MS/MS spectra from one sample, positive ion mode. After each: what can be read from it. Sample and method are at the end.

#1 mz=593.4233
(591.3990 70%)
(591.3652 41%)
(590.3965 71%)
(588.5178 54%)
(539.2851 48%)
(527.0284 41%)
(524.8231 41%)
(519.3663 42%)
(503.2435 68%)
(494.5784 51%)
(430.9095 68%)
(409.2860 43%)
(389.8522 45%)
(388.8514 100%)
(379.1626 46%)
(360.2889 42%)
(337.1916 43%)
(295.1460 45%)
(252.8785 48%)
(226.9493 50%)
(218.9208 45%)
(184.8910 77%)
Ion formula probably C35H59O7+. The selected precursor is its M+2 isotope peak. tR 7.9 min.

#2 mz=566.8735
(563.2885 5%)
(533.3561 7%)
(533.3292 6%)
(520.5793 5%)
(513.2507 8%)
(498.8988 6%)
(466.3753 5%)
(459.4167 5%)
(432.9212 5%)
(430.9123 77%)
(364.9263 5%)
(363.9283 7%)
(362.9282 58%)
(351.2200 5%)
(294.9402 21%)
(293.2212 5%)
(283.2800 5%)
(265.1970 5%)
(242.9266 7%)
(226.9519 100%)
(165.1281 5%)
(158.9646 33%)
Likely inorganic or metal-containing ion. (p = 0.80). tR 8.5 min.

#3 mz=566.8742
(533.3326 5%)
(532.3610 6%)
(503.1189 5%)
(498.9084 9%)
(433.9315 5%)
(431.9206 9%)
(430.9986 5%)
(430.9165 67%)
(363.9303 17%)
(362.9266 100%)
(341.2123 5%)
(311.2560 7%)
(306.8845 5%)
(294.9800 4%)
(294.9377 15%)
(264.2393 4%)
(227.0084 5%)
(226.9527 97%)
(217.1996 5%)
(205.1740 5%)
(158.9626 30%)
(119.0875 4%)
Likely inorganic or metal-containing ion. (p = 0.80). tR 9.1 min.

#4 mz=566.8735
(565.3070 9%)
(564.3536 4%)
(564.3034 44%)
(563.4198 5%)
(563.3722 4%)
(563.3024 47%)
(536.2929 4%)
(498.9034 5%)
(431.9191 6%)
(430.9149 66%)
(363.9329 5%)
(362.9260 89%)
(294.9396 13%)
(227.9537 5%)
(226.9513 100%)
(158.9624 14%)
Likely inorganic or metal-containing ion. (p = 0.80). tR 8.0 min.

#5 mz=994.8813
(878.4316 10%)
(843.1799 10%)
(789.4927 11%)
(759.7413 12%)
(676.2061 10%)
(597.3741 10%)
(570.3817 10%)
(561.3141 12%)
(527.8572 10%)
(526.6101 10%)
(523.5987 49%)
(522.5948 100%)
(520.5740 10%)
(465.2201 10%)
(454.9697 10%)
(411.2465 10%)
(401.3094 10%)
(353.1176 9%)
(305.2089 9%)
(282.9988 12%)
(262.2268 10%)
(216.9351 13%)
Ion formula probably C64H116NO6+. Some main peaks are unassigned, so the spectrum may be mixed. tR 7.3 min.

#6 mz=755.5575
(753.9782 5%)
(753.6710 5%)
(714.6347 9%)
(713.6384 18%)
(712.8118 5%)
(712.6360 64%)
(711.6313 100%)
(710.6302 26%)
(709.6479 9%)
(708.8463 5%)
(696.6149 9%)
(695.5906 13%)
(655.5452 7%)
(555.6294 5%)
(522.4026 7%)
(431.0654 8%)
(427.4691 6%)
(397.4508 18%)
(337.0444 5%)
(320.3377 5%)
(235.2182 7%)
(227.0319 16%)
Ion formula probably C43H80O8P+. Another ion of the same compound would help confirm this. Some main peaks are unassigned, so the spectrum may be mixed. tR 12.3 min.

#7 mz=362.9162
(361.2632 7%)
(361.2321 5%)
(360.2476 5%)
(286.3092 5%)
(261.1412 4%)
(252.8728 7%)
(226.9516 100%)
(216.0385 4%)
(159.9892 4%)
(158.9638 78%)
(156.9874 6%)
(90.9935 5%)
Likely inorganic or metal-containing ion. (p = 0.80). tR 9.2 min.

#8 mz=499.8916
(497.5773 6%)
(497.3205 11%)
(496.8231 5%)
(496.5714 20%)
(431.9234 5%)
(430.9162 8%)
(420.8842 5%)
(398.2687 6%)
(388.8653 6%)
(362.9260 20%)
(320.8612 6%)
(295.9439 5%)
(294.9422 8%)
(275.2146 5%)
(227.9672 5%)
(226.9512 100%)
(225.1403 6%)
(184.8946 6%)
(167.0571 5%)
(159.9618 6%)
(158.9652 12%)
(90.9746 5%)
Likely inorganic or metal-containing ion. (p = 0.80). tR 9.4 min.

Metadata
Sample origin: Cyanobacteria
MS platform: maXis
Preparation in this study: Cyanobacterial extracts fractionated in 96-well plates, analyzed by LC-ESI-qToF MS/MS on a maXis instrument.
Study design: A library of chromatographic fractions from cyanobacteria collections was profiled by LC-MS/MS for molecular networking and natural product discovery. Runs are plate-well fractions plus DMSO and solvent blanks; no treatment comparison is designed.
Method: LC-ESI-qToF MS/MS, maXis
Project: Cyanobacteria
Accession: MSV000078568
